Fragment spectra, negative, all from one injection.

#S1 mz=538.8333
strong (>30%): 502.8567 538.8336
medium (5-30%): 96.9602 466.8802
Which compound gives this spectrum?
Reads as inorganic or metal-containing ion.

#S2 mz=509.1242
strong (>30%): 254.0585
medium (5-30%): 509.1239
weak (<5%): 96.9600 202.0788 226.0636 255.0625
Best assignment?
The ion at 254.0585 would be the monomer if this is a proton-bound dimer. Candidate ion formulas, none certain: C22H25N2O10S- (score 0.20, explains 100%). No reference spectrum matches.

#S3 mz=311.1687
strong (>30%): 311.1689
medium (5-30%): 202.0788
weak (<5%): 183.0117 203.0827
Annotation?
C17H27O3S-; most likely C17H28O3S as [M-H]-. No structure assigned.

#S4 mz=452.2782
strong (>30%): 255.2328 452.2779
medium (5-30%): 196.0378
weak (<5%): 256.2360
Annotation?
Tentatively the lipid LPE 16:0 (C21H44NO7P, [M-H]-).
Assigned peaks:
  196.0378 C5H11NO5P-
  255.2328 C16H31O2-
  452.2779 C21H43NO7P- (precursor)

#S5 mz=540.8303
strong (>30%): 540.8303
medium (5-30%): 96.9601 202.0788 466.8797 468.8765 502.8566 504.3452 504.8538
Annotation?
Reads as inorganic or metal-containing ion.

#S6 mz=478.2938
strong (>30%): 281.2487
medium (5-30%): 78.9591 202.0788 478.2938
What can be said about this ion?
C23H45NO7P-; most likely C23H46NO7P as [M-H]-. No structure assigned.
Assigned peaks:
  78.9591 O3P-
  281.2487 C18H33O2-
  478.2938 C23H45NO7P- (precursor)

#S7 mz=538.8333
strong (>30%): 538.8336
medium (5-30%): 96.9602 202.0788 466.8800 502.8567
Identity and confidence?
Reads as inorganic or metal-containing ion.

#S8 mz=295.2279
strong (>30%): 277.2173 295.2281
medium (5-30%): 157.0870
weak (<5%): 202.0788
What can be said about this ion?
Tentatively the lipid FA 18:2;O (C18H32O3, [M-H]-).
Assigned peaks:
  157.0870 C8H13O3-
  277.2173 C18H29O2-
  295.2281 C18H31O3- (precursor)

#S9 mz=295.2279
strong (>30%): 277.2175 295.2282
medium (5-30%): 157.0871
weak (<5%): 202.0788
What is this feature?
Tentatively the lipid FA 18:2;O (C18H32O3, [M-H]-).
Assigned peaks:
  157.0871 C8H13O3-
  277.2175 C18H29O2-
  295.2282 C18H31O3- (precursor)

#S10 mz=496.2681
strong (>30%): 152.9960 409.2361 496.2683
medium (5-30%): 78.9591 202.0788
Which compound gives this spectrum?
Likely the lipid LPS 16:0 (C22H44NO9P, [M-H]-).
Assigned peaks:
  78.9591 O3P-
  152.9960 C3H6O5P-
  409.2361 C19H38O7P-
  496.2683 C22H43NO9P- (precursor)

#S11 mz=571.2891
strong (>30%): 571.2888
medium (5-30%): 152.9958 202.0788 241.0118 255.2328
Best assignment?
Tentatively the lipid LPI 16:0 (C25H49O12P, [M-H]-).
Assigned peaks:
  152.9958 C3H6O5P-
  241.0118 C6H10O8P-
  255.2328 C16H31O2-
  571.2888 C25H48O12P- (precursor)

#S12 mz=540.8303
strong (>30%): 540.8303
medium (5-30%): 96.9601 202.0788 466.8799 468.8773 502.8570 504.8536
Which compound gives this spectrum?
Reads as inorganic or metal-containing ion.

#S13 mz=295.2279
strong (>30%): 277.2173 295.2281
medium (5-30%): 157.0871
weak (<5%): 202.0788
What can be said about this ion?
Tentatively the lipid FA 18:2;O (C18H32O3, [M-H]-).
Assigned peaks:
  157.0871 C8H13O3-
  277.2173 C18H29O2-
  295.2281 C18H31O3- (precursor)

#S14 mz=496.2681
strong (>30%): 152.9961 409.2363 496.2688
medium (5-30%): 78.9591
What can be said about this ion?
Likely the lipid LPS 16:0 (C22H44NO9P, [M-H]-).
Assigned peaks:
  78.9591 O3P-
  152.9961 C3H6O5P-
  409.2363 C19H38O7P-
  496.2688 C22H43NO9P- (precursor)

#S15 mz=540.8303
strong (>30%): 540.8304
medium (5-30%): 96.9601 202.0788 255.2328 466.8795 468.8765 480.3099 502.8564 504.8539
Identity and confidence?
Reads as inorganic or metal-containing ion.

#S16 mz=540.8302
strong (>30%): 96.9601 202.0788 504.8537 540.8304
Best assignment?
Reads as inorganic or metal-containing ion.

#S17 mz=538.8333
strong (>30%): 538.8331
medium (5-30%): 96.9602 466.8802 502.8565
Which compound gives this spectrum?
Reads as inorganic or metal-containing ion.

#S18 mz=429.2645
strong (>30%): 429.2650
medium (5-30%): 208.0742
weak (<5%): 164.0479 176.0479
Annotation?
C26H37O5-; most likely C26H38O5 as [M-H]-. No structure assigned. A better scan would help confirm this.
Assigned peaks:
  164.0479 C9H8O3-•
  176.0479 C10H8O3-•
  208.0742 C11H12O4-•
  429.2650 C26H37O5- (precursor)
Possible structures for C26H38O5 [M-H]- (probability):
  COC(=O)C1=C(C)C(C)(CC=C(C)CCC=C(C)CCC2OC2(C)C)C(=O)C(C)=C1O (0.18)
  C=C1CCC(O)C(C)(C)C1CCC(C)=CCC1(C)C(=O)C(C)=C(O)C(C(=O)OC)=C1C (0.17)
  Simplicissin, COC(=O)C1=C(C)C2(C)CC3(OC2=C(C)C1=O)C(C)CCC1C(C)(C)C(O)CCC13C (0.03)
  COC(=O)C1=C(O)C(C)(CC=C(C)CCC=C(C)CCC2OC2(C)C)C(=O)C(C)=C1C (0.03)
  something else (0.59)

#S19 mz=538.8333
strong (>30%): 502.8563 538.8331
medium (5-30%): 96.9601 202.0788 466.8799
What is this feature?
Reads as inorganic or metal-containing ion.

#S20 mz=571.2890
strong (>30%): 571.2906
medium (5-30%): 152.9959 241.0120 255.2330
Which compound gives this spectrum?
Tentatively the lipid LPI 16:0 (C25H49O12P, [M-H]-).
Assigned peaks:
  152.9959 C3H6O5P-
  241.0120 C6H10O8P-
  255.2330 C16H31O2-
  571.2906 C25H48O12P- (precursor)

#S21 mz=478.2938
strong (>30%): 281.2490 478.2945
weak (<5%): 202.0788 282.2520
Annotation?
C23H45NO7P-; most likely C23H46NO7P as [M-H]-. No structure assigned.
Assigned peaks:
  281.2490 C18H33O2-
  478.2945 C23H45NO7P- (precursor)

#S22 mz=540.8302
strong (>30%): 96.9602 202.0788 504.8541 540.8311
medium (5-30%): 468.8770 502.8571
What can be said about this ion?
Reads as inorganic or metal-containing ion.

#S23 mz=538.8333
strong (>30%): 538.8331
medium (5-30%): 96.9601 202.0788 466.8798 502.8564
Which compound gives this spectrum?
Reads as inorganic or metal-containing ion.

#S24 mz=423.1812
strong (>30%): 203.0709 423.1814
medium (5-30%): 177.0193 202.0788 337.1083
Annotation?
C25H27O6-; most likely C25H28O6 as [M-H]-. No structure assigned.
Assigned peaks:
  177.0193 C9H5O4-
  203.0709 C12H11O3-
  337.1083 C20H17O5-
  423.1814 C25H27O6- (precursor)
Possible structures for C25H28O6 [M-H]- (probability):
  CC(C)=CCc1c(O)ccc2c1OC(c1ccc3c(c1)C(O)C(O)C(C)(C)O3)CC2=O (0.09)
  arugosin A (hydroxy-aldehyde form), CC(C)=CCOc1c(C)cc(O)c(C(=O)c2c(O)ccc(CC=C(C)C)c2O)c1C=O (0.04)
  something else (0.87)

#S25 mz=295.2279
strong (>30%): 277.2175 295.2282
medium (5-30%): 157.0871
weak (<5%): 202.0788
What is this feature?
Tentatively the lipid FA 18:2;O (C18H32O3, [M-H]-).
Assigned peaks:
  157.0871 C8H13O3-
  277.2175 C18H29O2-
  295.2282 C18H31O3- (precursor)

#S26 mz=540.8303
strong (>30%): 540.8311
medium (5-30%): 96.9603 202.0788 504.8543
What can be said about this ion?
Reads as inorganic or metal-containing ion.

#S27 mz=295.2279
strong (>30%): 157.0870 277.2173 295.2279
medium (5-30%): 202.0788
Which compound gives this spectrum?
Tentatively the lipid FA 18:2;O (C18H32O3, [M-H]-).
Assigned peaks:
  157.0870 C8H13O3-
  277.2173 C18H29O2-
  295.2279 C18H31O3- (precursor)

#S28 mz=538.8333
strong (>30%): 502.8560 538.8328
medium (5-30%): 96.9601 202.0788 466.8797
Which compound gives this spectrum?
Reads as inorganic or metal-containing ion.

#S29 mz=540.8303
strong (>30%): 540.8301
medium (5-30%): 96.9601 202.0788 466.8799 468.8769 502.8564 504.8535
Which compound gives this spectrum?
Reads as inorganic or metal-containing ion.
